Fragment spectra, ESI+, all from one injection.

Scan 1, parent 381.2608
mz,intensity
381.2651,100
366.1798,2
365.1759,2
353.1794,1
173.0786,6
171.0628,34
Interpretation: Candidate ion formulas, none certain: C20H38NaO5+ (score 0.16, explains 61%). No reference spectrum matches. RT 16.5 min.

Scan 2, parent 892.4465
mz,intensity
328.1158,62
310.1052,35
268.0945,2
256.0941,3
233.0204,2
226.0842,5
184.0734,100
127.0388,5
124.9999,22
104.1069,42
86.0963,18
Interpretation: Fragments with one fitting formula: 104.1069 C5H14NO+, 86.0963 C5H12N+. Possible markers: 104.1069 (choline). No confident formula. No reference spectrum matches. RT 16.6 min.

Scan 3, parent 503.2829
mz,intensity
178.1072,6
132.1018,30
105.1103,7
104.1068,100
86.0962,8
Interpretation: Best ion formula, uncertain: C23H44NaO10+. This ion alone may not settle the call. RT 17.1 min.

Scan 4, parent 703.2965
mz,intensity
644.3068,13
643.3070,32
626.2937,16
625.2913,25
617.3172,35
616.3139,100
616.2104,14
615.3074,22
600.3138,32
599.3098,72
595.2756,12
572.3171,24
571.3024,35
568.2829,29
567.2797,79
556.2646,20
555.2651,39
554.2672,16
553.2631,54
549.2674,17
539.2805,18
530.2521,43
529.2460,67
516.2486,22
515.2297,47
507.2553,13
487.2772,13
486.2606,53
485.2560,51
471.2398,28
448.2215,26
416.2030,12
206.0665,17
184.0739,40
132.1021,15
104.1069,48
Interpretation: Fragments with one fitting formula: 132.1021 C6H14NO2+, 104.1069 C5H14NO+. Possible markers: 104.1069 (choline). No confident formula. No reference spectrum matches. RT 17.5 min.

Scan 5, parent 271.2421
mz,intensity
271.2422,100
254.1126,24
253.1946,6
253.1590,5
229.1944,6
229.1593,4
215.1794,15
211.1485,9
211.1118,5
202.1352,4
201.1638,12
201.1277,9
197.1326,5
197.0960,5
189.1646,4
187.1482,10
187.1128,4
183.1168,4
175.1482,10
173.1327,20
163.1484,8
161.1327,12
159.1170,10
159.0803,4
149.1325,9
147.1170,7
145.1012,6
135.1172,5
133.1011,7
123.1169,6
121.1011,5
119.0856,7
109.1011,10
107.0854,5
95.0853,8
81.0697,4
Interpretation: Ion formula C20H31+; adduct and structure open. Estimated probability 1.00. RT 17.5 min.
Peak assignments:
- 271.2422 precursor
- 229.1944 C17H25+
- 215.1794 C16H23+
- 201.1638 C15H21+
- 189.1646 C14H21+
- 187.1482 C14H19+
- 175.1482 C13H19+
- 173.1327 C13H17+
- 163.1484 C12H19+
- 161.1327 C12H17+
- 159.1170 C12H15+
- 149.1325 C11H17+
- 147.1170 C11H15+
- 145.1012 C11H13+
- 135.1172 C10H15+
- 133.1011 C10H13+
- 123.1169 C9H15+
- 121.1011 C9H13+
- 119.0856 C9H11+
- 109.1011 C8H13+
- 107.0854 C8H11+
- 95.0853 C7H11+
- 81.0697 C6H9+

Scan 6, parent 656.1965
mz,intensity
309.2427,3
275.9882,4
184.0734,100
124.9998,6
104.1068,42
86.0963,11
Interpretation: Fragments with one fitting formula: 104.1068 C5H14NO+, 86.0963 C5H12N+. Possible markers: 104.1068 (choline). No confident formula. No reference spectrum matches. RT 18.1 min.

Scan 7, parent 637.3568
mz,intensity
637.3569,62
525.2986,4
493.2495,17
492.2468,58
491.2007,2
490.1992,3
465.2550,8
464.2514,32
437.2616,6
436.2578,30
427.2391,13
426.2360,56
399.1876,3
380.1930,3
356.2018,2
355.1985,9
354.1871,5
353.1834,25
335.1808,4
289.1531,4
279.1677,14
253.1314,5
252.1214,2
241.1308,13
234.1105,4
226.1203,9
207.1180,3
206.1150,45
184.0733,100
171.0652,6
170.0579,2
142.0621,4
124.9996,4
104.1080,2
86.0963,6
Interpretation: Fragments with one fitting formula: 171.0652 C8H11O4+, 86.0963 C5H12N+. No confident formula. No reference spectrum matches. RT 19.0 min.

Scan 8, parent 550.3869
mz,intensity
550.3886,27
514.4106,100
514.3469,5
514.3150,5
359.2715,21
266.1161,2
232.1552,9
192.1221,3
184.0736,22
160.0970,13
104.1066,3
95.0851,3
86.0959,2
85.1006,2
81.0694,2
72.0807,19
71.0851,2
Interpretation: Precursor loses HCl to 514.4106. Fragments with one fitting formula: 160.0970 C7H14NO3+, 72.0807 C4H10N+. No confident formula. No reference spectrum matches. RT 19.3 min.

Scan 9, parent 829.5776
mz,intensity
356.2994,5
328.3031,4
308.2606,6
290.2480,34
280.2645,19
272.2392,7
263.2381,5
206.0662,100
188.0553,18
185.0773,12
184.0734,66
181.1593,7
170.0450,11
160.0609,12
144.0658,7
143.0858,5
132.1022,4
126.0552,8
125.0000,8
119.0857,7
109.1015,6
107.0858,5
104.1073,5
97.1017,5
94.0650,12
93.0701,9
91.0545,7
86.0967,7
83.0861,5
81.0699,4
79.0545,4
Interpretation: Fragments with one fitting formula: 170.0450 C7H8NO4+, 160.0609 C6H10NO4+, 144.0658 C6H10NO3+, 126.0552 C6H8NO2+, 119.0857 C9H11+, 109.1015 C8H13+, 107.0858 C8H11+, 104.1073 C5H14NO+, 94.0650 C6H8N+, 93.0701 C7H9+, 91.0545 C7H7+, 86.0967 C5H12N+. No confident formula. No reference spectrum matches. RT 19.4 min.

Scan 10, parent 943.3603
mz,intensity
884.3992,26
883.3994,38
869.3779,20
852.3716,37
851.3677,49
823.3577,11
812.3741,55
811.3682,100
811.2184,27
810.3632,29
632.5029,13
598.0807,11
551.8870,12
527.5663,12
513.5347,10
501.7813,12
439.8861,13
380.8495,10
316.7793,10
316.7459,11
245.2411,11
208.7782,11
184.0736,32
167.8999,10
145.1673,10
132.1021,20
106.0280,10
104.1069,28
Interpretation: Fragments with one fitting formula: 132.1021 C6H14NO2+, 104.1069 C5H14NO+. Possible markers: 104.1069 (choline). No confident formula. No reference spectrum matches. RT 19.4 min.

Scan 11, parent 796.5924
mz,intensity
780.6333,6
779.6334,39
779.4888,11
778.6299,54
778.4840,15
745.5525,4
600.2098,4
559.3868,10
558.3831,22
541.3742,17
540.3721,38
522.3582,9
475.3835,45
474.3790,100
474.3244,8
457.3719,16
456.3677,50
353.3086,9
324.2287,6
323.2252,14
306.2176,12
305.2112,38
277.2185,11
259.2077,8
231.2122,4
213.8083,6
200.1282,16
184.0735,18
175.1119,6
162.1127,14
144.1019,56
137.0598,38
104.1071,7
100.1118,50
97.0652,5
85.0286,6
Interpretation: Fragments with one fitting formula: 162.1127 C7H16NO3+, 144.1019 C7H14NO2+, 137.0598 C8H9O2+, 104.1071 C5H14NO+, 100.1118 C6H14N+, 97.0652 C6H9O+, 85.0286 C4H5O2+. No confident formula. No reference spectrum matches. RT 19.7 min.

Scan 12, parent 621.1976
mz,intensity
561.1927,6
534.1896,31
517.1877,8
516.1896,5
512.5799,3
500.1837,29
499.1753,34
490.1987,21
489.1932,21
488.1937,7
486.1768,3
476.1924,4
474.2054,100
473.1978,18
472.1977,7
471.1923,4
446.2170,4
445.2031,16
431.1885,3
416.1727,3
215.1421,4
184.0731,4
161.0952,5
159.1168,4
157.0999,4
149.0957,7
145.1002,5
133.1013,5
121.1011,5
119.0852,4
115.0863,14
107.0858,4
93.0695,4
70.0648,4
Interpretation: Fragments with one fitting formula: 149.0957 C10H13O+, 133.1013 C10H13+, 121.1011 C9H13+, 115.0863 C5H11N2O+. Candidate ion formulas, none certain: C34H29N4O8+ (score 0.09, explains 84%). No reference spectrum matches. RT 19.9 min.

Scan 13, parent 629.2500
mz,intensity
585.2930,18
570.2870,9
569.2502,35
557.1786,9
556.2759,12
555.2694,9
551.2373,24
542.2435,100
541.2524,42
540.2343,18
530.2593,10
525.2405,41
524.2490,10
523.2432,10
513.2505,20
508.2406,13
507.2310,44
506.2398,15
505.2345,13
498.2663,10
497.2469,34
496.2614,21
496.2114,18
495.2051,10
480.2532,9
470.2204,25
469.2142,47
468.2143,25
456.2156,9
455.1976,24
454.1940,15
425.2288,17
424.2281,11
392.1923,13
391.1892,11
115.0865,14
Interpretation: Fragments with one fitting formula: 115.0865 C5H11N2O+. Candidate ion formulas, none certain: C30H42N2NaO9S+ (score 0.12, explains 96%). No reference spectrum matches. RT 19.9 min.

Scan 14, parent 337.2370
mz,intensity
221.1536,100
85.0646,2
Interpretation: Ion C20H33O4+, likely [M+H]+ of C20H32O4; structure open. Estimated probability 0.73. RT 20.2 min.
Peak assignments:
- 221.1536 C14H21O2+

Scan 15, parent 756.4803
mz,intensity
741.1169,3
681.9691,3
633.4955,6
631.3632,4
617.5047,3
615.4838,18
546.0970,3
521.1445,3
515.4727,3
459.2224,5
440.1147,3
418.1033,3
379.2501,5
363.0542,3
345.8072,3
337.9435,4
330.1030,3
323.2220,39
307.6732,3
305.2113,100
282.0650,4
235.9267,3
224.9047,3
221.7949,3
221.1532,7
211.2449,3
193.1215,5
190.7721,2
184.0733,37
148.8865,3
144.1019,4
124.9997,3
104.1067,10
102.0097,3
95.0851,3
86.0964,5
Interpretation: Candidate ion formulas, none certain: C40H71NO10P+ (score 0.74, explains 78%). The first would be C40H70NO10P as [M+H]+. If C40H71NO10P+: main product ions: 323.2220 C19H31O4+, 305.2113 C19H29O3+, 221.1532 C14H21O2+, 193.1215 C12H17O2+, 184.0733 C5H15NO4P+, 144.1019 C7H14NO2+, 104.1067 C5H14NO+, 86.0964 C5H12N+. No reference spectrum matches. RT 20.2 min.

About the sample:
Source given for the study: environmental samples
Mass spectrometer: Q Exactive
Preparation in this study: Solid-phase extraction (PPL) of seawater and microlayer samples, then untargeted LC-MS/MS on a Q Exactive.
Run details: setting: seaspray mesocosm; material: total organic matter; extract: solid-phase extraction (PPL)
Project: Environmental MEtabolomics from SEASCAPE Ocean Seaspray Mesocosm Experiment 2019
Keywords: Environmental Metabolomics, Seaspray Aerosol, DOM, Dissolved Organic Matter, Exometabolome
